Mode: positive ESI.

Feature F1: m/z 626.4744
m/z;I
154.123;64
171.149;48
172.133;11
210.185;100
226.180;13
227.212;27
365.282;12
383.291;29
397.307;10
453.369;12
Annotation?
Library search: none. No confident formula. Fragments with one fitting formula: 172.133 C9H18NO2+, 171.149 C9H19N2O+, 154.123 C9H16NO+. tR 9.5 min.

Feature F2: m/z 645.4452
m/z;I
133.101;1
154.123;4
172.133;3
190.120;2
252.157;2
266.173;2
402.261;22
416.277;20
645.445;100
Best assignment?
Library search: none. No confident formula. Fragments with one fitting formula: 172.133 C9H18NO2+, 154.123 C9H16NO+. tR 9.9 min.

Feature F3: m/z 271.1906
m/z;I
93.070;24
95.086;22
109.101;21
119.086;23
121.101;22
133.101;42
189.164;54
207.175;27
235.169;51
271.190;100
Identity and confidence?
C15H27O4+; most likely C15H26O4 as [M+H]+. No structure assigned. Confidence 0.86. tR 9.4 min.
Annotated peaks: 271.190 precursor; 235.169 C15H23O2+ loss of 2 H2O; 207.175 C14H23O+ loss of CH2O2 + H2O; 189.164 C14H21+ loss of CH6O4; 133.101 C10H13+ loss of C5H14O4; 119.086 C9H11+ loss of C6H16O4; 109.101 C8H13+ loss of C7H14O4; 95.086 C7H11+ loss of C8H16O4; 93.070 C7H9+ loss of C8H18O4

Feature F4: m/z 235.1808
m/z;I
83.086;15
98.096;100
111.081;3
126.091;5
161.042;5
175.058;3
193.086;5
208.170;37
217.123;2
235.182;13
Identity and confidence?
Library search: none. Tentative formulas, best first: C14H23N2O+ (score 0.88, explains 76%). Top candidate: [M+H]+ of C14H22N2O. Assuming C14H23N2O+: main product ions: 208.170 C13H22NO+, 126.091 C7H12NO+, 98.096 C6H12N+, 83.086 C6H11+. Neutral losses: HCN to 208.170. tR 8.7 min.

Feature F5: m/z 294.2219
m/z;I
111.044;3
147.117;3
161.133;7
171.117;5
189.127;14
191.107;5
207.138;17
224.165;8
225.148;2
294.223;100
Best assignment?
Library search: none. No confident formula. Fragments with one fitting formula: 171.117 C13H15+, 161.133 C12H17+, 147.117 C11H15+. tR 8.9 min.

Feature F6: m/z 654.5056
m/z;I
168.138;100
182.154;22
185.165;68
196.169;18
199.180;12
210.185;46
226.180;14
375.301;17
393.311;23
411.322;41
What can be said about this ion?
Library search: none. Tentative formulas, best first: C36H68N3O7+ (score 0.19, explains 100%). Fragments with one fitting formula: 168.138 C10H18NO+. tR 9.7 min.

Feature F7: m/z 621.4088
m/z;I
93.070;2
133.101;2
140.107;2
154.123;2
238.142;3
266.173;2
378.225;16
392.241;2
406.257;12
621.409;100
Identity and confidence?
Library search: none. Tentative formulas, best first: C32H58N2NaO8+ (score 0.24, explains 100%). Fragments with one fitting formula: 154.123 C9H16NO+, 140.107 C8H14NO+, 133.101 C10H13+, 93.070 C7H9+. tR 9.4 min.

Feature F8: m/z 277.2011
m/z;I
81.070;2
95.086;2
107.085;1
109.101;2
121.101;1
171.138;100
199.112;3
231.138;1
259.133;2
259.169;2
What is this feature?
C14H29O5+; most likely C14H28O5 as [M+H]+. No structure assigned. Confidence 0.83. tR 8.7 min.
Annotated peaks: 171.138 C10H19O2+ loss of C4H10O3
Ranked candidates for C14H28O5 [M+H]+: 2-[2-(2-hydroxyethoxy)ethoxy]ethyl 2-ethylhexanoate, CCCCC(CC)C(=O)OCCOCCOCCO (38%); 2-[2-(2-hydroxyethoxy)ethoxy]ethyl octanoate, CCCCCCCC(=O)OCCOCCOCCO (21%); 2-[2-(2-hydroxyethoxy)ethoxy]ethyl 6-methylheptanoate, CC(C)CCCCC(=O)OCCOCCOCCO (7%); none of these (34%)

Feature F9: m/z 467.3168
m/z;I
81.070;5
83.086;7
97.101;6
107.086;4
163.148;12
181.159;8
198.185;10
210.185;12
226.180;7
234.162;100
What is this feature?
Tentatively 12-chlorododecanamide, NC(=O)CCCCCCCCCCCCl or a related isomer (C12H24ClNO, [2M+H]+). This ion alone may not settle the call. Confidence 0.57. tR 9.8 min.
Annotated peaks: 234.162 C12H25ClNO+; 226.180 C13H24NO2+; 210.185 C13H24NO+; 198.185 C12H24NO+; 181.159 C12H21O+; 163.148 C12H19+; 107.086 C8H11+; 97.101 C7H13+; 83.086 C6H11+; 81.070 C6H9+

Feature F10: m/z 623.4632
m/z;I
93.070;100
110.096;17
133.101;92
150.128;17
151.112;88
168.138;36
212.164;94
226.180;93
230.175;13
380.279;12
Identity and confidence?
Best ion formula, uncertain: C35H63N2O7+. Confidence 0.70. tR 9.9 min.
Annotated peaks: 380.279 C22H38NO4+; 230.175 C12H24NO3+; 226.180 C13H24NO2+; 212.164 C12H22NO2+; 168.138 C10H18NO+; 151.112 C10H15O+; 150.128 C10H16N+; 133.101 C10H13+; 110.096 C7H12N+; 93.070 C7H9+

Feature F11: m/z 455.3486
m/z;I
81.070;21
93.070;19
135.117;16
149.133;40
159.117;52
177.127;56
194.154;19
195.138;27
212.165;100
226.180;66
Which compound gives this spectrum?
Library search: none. Tentative formulas, best first: C25H47N2O5+ (score 0.86, explains 100%). Assuming C25H47N2O5+: assigned ions: 226.180 C13H24NO2+, 212.165 C12H22NO2+, 195.138 C12H19O2+, 194.154 C12H20NO+, 177.127 C12H17O+, 159.117 C12H15+, 149.133 C11H17+, 135.117 C10H15+, 93.070 C7H9+, 81.070 C6H9+. tR 9.0 min.

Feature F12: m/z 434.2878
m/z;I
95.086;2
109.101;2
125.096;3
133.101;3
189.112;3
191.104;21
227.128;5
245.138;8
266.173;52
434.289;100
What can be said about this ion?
C23H41NNaO5+; most likely C23H41NO5 as [M+Na]+. No structure assigned. This ion alone may not settle the call. Confidence 0.79. tR 9.2 min.
Annotated peaks: 434.289 precursor; 266.173 C13H25NNaO3+ loss of C10H16O2; 245.138 C12H21O5+ loss of C11H20NNa; 227.128 C12H19O4+; 191.104 C10H16NaO2+; 189.112 C9H17O4+; 133.101 C10H13+; 125.096 C8H13O+; 109.101 C8H13+; 95.086 C7H11+

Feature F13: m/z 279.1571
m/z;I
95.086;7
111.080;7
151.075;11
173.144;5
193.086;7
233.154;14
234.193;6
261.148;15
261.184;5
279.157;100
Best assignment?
Composition C14H24NaO4+; not identified further. This ion alone may not settle the call. Confidence 0.93. tR 8.7 min.
Annotated peaks: 279.157 precursor; 151.075 C9H11O2+ loss of C5H13NaO2; 111.080 C7H11O+ loss of C7H13NaO3; 95.086 C7H11+ loss of C7H13NaO4

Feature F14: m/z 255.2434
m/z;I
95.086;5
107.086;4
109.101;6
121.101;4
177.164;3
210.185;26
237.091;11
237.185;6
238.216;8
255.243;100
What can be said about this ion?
Best ion formula, uncertain: C15H31N2O+. The call may need more than this one scan. Confidence 0.70. tR 9.2 min.
Annotated peaks: 255.243 precursor; 238.216 C15H28NO+ loss of NH3; 210.185 C13H24NO+ loss of C2H7N; 177.164 C13H21+ loss of C2H10N2O; 109.101 C8H13+ loss of C7H18N2O; 107.086 C8H11+ loss of C7H20N2O; 95.086 C7H11+ loss of C8H20N2O

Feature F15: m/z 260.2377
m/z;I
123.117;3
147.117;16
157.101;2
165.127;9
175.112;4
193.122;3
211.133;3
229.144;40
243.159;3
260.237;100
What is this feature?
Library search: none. No confident formula. Fragments with one fitting formula: 147.117 C11H15+, 123.117 C9H15+. tR 8.9 min.

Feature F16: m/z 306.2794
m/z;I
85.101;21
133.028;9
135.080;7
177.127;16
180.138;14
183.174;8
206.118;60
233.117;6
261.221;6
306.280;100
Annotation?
Best ion formula, uncertain: C20H36NO+. Confidence 0.82. tR 9.5 min.
Annotated peaks: 306.280 precursor; 261.221 C18H29O+ loss of C2H7N; 183.174 C12H23O+ loss of C8H13N; 180.138 C11H18NO+ loss of C9H18; 177.127 C12H17O+ loss of C8H19N; 135.080 C9H11O+ loss of C11H25N; 85.101 C6H13+

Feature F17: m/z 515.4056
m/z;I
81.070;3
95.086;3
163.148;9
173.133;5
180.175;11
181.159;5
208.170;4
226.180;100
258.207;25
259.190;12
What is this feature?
Best ion formula, uncertain: C28H55N2O6+. Confidence 0.87. tR 9.1 min.
Annotated peaks: 259.190 C14H27O4+; 258.207 C14H28NO3+; 226.180 C13H24NO2+; 208.170 C13H22NO+; 181.159 C12H21O+; 180.175 C12H22N+; 173.133 C13H17+; 163.148 C12H19+
Ranked candidates for C14H27NO3 [2M+H]+: COC(=O)CCCCCCCCCCCC(N)=O (in silico) (12%); 14-amino-14-oxotetradecanoic acid, NC(=O)CCCCCCCCCCCCC(=O)O (in silico) (5%); none of these (83%)

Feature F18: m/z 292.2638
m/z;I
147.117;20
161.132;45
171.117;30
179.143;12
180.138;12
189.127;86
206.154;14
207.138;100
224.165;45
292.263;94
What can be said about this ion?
Composition C19H34NO+; not identified further. This scan alone may not settle the call. tR 8.8 min.

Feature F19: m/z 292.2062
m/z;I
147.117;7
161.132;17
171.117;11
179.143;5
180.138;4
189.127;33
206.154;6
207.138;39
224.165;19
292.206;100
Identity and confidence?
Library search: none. No confident formula. Fragments with one fitting formula: 171.117 C13H15+, 161.132 C12H17+, 147.117 C11H15+. tR 8.8 min.

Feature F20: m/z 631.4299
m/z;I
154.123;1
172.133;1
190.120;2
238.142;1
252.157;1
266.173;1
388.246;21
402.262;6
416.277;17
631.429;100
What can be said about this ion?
Best ion formula, uncertain: C34H60N2NaO7+. This ion alone may not settle the call. Confidence 0.79. tR 9.8 min.
Annotated peaks: 631.429 precursor; 416.277 C23H39NNaO4+; 402.262 C22H37NNaO4+; 388.246 C21H35NNaO4+; 266.173 C13H25NNaO3+; 238.142 C11H21NNaO3+; 190.120 C10H17NNaO+; 154.123 C9H16NO+

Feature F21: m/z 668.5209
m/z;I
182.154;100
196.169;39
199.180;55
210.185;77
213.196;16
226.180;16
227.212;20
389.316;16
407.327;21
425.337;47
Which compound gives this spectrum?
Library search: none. Tentative formulas, best first: C37H70N3O7+ (score 0.16, explains 100%). tR 9.9 min.

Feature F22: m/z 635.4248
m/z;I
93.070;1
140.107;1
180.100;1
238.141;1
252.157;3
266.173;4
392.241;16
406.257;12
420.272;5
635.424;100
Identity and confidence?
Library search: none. Tentative formulas, best first: C33H60N2NaO8+ (score 0.23, explains 100%). Fragments with one fitting formula: 140.107 C8H14NO+, 93.070 C7H9+. tR 9.6 min.

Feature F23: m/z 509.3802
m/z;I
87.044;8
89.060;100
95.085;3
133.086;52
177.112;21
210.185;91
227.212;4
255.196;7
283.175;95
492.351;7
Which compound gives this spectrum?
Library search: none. Tentative formulas, best first: C25H53N2O8+ (score 0.37, explains 88%). Fragments with one fitting formula: 133.086 C6H13O3+, 89.060 C4H9O2+, 87.044 C4H7O2+. tR 8.7 min.

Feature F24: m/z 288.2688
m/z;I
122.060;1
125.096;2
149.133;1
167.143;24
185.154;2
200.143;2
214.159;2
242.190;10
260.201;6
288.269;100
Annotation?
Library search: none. No confident formula. tR 9.9 min.

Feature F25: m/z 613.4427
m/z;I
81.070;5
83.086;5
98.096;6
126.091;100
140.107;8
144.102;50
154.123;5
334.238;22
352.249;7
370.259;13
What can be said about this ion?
Best ion formula, uncertain: C33H61N2O8+. Confidence 0.68. tR 9.6 min.
Annotated peaks: 370.259 C20H36NO5+; 352.249 C20H34NO4+; 334.238 C20H32NO3+; 154.123 C9H16NO+; 144.102 C7H14NO2+; 140.107 C8H14NO+; 126.091 C7H12NO+; 98.096 C6H12N+; 83.086 C6H11+; 81.070 C6H9+

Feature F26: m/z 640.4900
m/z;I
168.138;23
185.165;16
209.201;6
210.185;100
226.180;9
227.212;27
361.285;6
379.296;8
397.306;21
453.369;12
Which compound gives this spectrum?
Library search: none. Tentative formulas, best first: C35H66N3O7+ (score 0.18, explains 100%). Fragments with one fitting formula: 168.138 C10H18NO+. tR 9.6 min.

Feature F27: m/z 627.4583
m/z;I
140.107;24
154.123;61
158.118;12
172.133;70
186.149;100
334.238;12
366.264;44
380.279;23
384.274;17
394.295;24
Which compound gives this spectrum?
Best ion formula, uncertain: C34H63N2O8+. Confidence 0.78. tR 10.0 min.
Annotated peaks: 394.295 C23H40NO4+; 384.274 C21H38NO5+; 380.279 C22H38NO4+; 366.264 C21H36NO4+; 334.238 C20H32NO3+; 186.149 C10H20NO2+; 172.133 C9H18NO2+; 158.118 C8H16NO2+; 154.123 C9H16NO+; 140.107 C8H14NO+

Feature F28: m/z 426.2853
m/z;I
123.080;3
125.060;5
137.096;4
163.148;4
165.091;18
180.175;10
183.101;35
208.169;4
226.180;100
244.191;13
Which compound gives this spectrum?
C23H40NO6+; most likely C23H39NO6 as [M+H]+. No structure assigned. Confidence 0.84. tR 9.3 min.
Annotated peaks: 244.191 C13H26NO3+ loss of C10H14O3; 226.180 C13H24NO2+; 183.101 C10H15O3+; 180.175 C12H22N+; 165.091 C10H13O2+; 163.148 C12H19+; 125.060 C7H9O2+

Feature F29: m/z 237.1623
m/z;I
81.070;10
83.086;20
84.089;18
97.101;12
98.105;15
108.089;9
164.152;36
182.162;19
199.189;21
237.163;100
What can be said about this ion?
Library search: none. No confident formula. Fragments with one fitting formula: 97.101 C7H13+, 83.086 C6H11+, 81.070 C6H9+. tR 9.8 min.

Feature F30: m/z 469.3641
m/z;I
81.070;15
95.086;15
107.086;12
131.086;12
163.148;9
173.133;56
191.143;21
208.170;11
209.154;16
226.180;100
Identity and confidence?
Best ion formula, uncertain: C26H49N2O5+. Confidence 0.55. tR 9.5 min.
Annotated peaks: 226.180 C13H24NO2+; 209.154 C13H21O2+; 208.170 C13H22NO+; 191.143 C13H19O+; 173.133 C13H17+; 163.148 C12H19+; 131.086 C10H11+; 107.086 C8H11+; 95.086 C7H11+; 81.070 C6H9+

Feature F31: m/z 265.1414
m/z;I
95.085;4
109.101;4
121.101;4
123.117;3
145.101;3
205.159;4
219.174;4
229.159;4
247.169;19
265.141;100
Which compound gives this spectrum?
Best ion formula, uncertain: C13H22NaO4+. Confidence 0.68. tR 9.0 min.
Annotated peaks: 265.141 precursor; 145.101 C11H13+ loss of C2H9NaO4; 123.117 C9H15+ loss of C4H7NaO4; 109.101 C8H13+ loss of C5H9NaO4; 95.085 C7H11+ loss of C6H11NaO4

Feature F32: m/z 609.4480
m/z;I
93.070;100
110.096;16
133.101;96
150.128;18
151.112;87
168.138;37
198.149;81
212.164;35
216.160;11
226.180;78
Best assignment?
Best ion formula, uncertain: C34H61N2O7+. Confidence 0.81. tR 9.8 min.
Annotated peaks: 226.180 C13H24NO2+; 216.160 C11H22NO3+; 212.164 C12H22NO2+; 198.149 C11H20NO2+; 168.138 C10H18NO+; 151.112 C10H15O+; 150.128 C10H16N+; 133.101 C10H13+; 110.096 C7H12N+; 93.070 C7H9+
Ranked candidates for C34H57NO7 [M+NH4]+: C=CC=CC(C)C(OC(N)=O)C(C)C(O)C(C)CC(C)=CC(C)C(O)C(C)C=CC(C)CC1OC(=O)C(C)C(O)C1C (6%); C=CC=CC(C)C(OC(N)=O)C(C)C(C)C(C)CC(C)=CC(C)C(O)C(C)C=CC(O)CC1OC(=O)C(C)C(O)C1C (5%); none of these (89%)

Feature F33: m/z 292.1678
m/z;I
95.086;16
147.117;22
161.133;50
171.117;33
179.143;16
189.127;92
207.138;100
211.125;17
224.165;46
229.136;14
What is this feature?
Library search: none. No confident formula. Fragments with one fitting formula: 171.117 C13H15+, 161.133 C12H17+, 147.117 C11H15+, 95.086 C7H11+. tR 8.8 min.

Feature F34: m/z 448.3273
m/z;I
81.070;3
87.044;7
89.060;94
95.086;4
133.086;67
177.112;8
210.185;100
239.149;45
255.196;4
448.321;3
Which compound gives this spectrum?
Best ion formula, uncertain: C23H46NO7+. Confidence 0.77. tR 8.7 min.
Annotated peaks: 255.196 C15H27O3+ loss of C8H19NO4; 239.149 C10H23O6+; 210.185 C13H24NO+; 177.112 C8H17O4+; 133.086 C6H13O3+; 89.060 C4H9O2+; 87.044 C4H7O2+

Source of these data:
Source given for the study: environmental samples
Acquired on: Q Exactive
Preparation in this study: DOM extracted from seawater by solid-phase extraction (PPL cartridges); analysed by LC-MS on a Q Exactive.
Setting: coral reef
Method: Q Exactive LC-MS
Material: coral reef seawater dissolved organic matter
Extract: solid-phase extraction (PPL)
Dataset: DOM - Curacao Coral Reef
Accession: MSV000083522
